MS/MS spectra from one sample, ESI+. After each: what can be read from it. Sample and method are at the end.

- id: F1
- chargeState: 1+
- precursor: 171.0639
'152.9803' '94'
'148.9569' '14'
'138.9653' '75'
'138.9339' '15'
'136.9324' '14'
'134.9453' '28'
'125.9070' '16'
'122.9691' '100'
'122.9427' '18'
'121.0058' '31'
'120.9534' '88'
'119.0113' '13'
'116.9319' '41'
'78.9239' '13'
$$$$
Reads as inorganic or metal-containing ion. (p = 0.80). RT = 4.0 min

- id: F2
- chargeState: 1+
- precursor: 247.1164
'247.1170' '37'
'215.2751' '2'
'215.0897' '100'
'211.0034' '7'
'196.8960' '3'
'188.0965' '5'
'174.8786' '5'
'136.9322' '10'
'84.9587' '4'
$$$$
Precursor loses CH4O to 215.0897. Formula candidates: C15H19OS+ (score 0.20, explains 36%). RT = 4.6 min

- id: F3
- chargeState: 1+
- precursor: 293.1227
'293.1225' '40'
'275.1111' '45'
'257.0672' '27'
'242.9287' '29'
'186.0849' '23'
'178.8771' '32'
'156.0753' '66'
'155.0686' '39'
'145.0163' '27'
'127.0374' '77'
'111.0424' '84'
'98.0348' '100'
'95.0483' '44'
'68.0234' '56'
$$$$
Precursor loses H2O to 275.1111. RT = 5.1 min

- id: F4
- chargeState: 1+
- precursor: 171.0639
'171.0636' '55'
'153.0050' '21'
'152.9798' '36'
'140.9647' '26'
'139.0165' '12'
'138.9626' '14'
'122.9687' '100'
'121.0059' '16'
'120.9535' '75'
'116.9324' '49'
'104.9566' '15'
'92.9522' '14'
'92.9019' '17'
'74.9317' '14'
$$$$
Reads as inorganic or metal-containing ion. (p = 0.80). RT = 3.5 min

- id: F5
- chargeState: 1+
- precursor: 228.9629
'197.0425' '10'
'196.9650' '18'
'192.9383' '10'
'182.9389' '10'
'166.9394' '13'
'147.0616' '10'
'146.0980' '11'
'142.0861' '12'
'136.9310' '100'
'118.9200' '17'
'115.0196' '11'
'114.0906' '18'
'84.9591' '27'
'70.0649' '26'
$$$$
Reads as inorganic or metal-containing ion. (p = 0.65). RT = 3.2 min

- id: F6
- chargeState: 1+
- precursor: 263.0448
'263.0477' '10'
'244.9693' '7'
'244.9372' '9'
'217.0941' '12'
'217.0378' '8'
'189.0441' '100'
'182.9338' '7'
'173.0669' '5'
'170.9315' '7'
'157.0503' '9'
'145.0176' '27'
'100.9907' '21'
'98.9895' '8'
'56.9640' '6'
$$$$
Precursor loses C2H2O3 to 189.0441, C6H10O5 to 100.9907. Formula candidates: C9H12ClN2O5+ (score 0.27, explains 45%). RT = 4.7 min

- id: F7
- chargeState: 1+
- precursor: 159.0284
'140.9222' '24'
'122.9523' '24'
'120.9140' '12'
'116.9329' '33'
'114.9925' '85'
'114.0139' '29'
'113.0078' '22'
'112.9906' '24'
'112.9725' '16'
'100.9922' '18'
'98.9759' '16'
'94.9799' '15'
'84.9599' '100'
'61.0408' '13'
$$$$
Reads as inorganic or metal-containing ion. (p = 0.65). RT = 3.1 min

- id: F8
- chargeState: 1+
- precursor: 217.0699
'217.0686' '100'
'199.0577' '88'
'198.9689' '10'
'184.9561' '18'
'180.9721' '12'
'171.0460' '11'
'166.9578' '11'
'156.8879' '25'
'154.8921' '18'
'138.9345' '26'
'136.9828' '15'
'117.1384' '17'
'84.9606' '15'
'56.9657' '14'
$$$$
Precursor loses H2O to 199.0577. Formula candidates: C13H13OS+ (score 0.09, explains 15%). RT = 3.9 min

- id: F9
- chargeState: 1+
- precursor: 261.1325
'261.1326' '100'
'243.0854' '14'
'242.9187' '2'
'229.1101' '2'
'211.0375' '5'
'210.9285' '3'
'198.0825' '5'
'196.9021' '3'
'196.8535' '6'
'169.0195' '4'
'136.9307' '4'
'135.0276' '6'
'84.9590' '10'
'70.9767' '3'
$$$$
Best ion formula, uncertain: C10H22NaO6+. Another ion of the same compound would help confirm this. RT = 5.4 min

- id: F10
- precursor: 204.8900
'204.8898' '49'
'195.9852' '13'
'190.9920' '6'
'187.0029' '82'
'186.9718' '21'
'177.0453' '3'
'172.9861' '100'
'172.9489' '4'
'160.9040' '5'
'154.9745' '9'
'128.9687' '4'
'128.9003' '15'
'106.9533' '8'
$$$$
Reads as inorganic or metal-containing ion. (p = 0.65). RT = 5.1 min

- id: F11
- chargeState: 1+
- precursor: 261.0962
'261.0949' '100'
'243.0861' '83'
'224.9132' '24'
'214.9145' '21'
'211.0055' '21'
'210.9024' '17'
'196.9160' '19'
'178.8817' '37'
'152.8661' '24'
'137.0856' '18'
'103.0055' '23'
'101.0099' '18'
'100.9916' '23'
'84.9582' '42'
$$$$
Precursor loses H2O to 243.0861. RT = 5.0 min

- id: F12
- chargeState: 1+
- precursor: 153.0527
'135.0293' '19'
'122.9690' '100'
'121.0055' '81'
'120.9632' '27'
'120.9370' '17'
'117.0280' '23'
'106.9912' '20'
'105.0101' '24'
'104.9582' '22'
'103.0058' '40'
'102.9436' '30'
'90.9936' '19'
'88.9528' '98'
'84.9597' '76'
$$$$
No confident match or formula. RT = 4.9 min

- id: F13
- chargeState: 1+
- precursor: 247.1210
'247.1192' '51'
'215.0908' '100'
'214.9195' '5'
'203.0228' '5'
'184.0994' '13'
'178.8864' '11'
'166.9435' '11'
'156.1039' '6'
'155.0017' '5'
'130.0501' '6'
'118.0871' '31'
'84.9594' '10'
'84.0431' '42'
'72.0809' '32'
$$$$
No annotation. RT = 4.1 min

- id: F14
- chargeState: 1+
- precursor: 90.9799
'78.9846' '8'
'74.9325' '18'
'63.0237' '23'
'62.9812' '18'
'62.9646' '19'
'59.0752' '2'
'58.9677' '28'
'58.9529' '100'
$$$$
Reads as inorganic or metal-containing ion. (p = 0.80). RT = 4.7 min

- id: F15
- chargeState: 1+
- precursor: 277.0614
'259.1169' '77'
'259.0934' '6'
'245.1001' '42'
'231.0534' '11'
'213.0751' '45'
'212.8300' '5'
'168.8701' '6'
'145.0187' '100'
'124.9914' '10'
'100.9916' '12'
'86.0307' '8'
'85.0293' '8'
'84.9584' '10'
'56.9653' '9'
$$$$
Precursor loses C5H8O4 to 145.0187. RT = 4.9 min

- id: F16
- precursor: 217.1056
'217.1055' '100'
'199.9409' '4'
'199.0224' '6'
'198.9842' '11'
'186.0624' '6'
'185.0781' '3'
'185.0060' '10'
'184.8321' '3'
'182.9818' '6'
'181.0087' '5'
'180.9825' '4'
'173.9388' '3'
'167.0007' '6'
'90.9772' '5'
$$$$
Precursor loses CH5N to 186.0624, CH4O to 185.0781. RT = 5.3 min

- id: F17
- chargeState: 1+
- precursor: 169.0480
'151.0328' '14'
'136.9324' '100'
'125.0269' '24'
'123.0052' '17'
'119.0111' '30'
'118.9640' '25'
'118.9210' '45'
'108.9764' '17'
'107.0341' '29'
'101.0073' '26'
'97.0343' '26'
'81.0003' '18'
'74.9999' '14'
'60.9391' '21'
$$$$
Precursor loses C2H6O to 123.0052. RT = 5.4 min

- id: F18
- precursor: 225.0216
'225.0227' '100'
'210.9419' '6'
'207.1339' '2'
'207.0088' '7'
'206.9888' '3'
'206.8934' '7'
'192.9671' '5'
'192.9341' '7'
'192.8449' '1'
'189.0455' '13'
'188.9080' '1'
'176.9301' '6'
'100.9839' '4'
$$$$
Reads as inorganic or metal-containing ion. (p = 0.65). RT = 3.6 min

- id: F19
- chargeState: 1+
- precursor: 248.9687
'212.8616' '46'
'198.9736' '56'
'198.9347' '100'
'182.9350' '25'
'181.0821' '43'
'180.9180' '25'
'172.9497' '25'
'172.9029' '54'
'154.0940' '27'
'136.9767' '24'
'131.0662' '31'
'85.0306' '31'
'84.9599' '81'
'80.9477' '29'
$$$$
Reads as inorganic or metal-containing ion. (p = 0.65). RT = 5.4 min

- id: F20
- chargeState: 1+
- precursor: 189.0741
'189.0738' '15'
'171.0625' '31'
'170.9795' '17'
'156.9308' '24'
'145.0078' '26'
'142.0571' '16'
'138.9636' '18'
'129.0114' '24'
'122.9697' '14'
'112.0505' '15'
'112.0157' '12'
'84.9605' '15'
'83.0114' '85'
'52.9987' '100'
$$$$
Precursor loses H2O to 171.0625. RT = 4.1 min

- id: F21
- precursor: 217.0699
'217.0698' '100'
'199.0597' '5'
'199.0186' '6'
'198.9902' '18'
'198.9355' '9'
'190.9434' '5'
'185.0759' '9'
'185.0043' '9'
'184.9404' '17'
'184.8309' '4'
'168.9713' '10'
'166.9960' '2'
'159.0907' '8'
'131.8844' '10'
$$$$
Precursor loses H2O to 199.0597. RT = 4.9 min

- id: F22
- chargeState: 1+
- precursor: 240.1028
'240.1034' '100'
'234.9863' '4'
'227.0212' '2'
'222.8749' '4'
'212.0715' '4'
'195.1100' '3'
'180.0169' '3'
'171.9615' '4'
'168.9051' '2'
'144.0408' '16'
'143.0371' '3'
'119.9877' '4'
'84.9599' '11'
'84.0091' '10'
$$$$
Precursor loses C2H4 to 212.0715. RT = 4.0 min

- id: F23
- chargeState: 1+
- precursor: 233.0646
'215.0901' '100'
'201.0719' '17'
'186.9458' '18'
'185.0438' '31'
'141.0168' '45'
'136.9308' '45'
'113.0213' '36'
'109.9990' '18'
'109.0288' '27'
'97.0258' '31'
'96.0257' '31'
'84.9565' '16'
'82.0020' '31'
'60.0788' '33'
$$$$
Unassigned. RT = 4.2 min

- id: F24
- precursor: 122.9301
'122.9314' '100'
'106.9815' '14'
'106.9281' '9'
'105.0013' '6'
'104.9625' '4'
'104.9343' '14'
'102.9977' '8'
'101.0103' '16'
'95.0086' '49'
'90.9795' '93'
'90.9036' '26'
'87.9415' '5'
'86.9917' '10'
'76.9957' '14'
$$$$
Reads as inorganic or metal-containing ion. (p = 0.80). RT = 3.4 min

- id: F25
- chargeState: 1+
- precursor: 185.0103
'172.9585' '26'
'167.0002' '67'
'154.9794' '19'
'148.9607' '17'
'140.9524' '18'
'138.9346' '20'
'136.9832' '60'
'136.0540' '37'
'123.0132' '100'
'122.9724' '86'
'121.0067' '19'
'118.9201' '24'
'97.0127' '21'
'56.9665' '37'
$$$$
Precursor loses H2O to 167.0002. RT = 5.5 min

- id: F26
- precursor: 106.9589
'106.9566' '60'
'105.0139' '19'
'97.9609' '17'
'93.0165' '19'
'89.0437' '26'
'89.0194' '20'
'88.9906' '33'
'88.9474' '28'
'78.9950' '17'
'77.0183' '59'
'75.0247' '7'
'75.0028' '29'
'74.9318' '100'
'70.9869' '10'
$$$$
Precursor loses H2O to 88.9474, CH4O to 74.9318. RT = 3.1 min

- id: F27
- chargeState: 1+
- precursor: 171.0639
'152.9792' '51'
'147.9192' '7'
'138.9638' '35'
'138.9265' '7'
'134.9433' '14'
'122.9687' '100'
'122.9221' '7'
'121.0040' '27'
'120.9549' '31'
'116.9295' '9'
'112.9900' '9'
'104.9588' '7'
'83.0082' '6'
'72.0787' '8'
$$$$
Reads as inorganic or metal-containing ion. (p = 0.80). RT = 5.3 min

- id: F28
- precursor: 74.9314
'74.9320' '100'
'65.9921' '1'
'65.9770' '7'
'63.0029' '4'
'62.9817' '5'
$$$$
Reads as inorganic or metal-containing ion. (p = 0.65). RT = 5.4 min

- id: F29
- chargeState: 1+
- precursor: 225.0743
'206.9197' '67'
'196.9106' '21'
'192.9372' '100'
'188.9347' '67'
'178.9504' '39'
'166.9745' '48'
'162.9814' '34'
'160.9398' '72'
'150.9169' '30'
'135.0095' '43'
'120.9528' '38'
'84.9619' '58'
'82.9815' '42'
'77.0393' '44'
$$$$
Not annotated. RT = 5.3 min

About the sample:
Organism or sample type: Mus musculus
Acquired on: 6545 Q-TOF LC/MS
Study design: Bronchoalveolar lavage fluid from mice with or without induced acute respiratory distress syndrome was analysed by untargeted metabolomics. ARDS mice were treated with engineered extracellular vesicles carrying IL-10 or IL-4, and compared with sham-treated and LPS-only mice and with healthy controls.
Preparation in this study: BALF extracted with chloroform-methanol-water (1:3:1); LC-MS/MS on Agilent 6545 Q-TOF, Poroshell 120 SB-C18 column (2.1 x 100 mm, 2.7 um), positive electrospray.
Treatment: IL-10 engineered extracellular vesicles
Health: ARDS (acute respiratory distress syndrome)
Latitude and longitude as deposited: 40.00 N, 83.02 W
Material: bronchoalveolar lavage fluid
Extract: chloroform-methanol-water (1:3:1)
Dataset: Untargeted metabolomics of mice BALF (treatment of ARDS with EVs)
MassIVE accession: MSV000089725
